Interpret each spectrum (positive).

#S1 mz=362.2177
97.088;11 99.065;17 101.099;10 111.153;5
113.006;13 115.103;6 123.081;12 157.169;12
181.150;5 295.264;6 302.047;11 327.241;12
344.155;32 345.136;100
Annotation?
Ion formula C17H32NO7+; adduct and structure open. This scan alone may not settle the call. Elutes at 16.1 min.

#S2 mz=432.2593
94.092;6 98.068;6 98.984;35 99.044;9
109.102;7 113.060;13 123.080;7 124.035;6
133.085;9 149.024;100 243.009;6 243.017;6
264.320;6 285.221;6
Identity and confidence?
Small ions: 113.060 C6H9O2+, 109.102 C8H13+, 99.044 C5H7O2+. Elutes at 16.0 min.

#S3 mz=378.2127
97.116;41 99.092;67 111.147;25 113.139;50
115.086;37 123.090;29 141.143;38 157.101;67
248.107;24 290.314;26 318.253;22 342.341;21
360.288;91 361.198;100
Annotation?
Ion formula probably C17H32NO8+. This scan alone may not settle the call. Elutes at 16.0 min.

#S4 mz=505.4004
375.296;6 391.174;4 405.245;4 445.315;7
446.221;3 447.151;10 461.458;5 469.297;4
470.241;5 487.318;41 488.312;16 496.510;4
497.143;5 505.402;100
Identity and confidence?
Ion formula probably C30H53N2O4+. This scan alone may not settle the call. Elutes at 15.9 min.

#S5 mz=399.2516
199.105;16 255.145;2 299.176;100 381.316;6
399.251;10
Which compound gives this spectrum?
Ion formula C18H40O7P+; adduct and structure open. This scan alone may not settle the call. Elutes at 16.0 min.

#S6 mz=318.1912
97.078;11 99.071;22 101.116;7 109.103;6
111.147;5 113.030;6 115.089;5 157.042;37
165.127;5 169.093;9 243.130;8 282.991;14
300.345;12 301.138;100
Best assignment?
Ion formula C15H28NO6+; adduct and structure open. This scan alone may not settle the call. Much of the strong signal is not assigned to this ion. Elutes at 16.1 min.

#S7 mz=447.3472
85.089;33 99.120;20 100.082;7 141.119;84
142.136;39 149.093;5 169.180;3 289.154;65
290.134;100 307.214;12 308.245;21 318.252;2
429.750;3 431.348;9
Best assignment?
Ion formula probably C28H47O4+. This scan alone may not settle the call. Much of the strong signal is not assigned to this ion. Elutes at 16.0 min.

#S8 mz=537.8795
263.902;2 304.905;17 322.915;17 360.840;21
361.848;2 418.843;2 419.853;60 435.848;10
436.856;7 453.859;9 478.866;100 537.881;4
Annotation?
Likely inorganic or metal-containing ion. (p = 0.80). Elutes at 16.0 min.

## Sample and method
Mass spectrometer: LTQ Velos ETD
Method: LC-MS/MS lipidomics positive mode
Run type: blank
Study: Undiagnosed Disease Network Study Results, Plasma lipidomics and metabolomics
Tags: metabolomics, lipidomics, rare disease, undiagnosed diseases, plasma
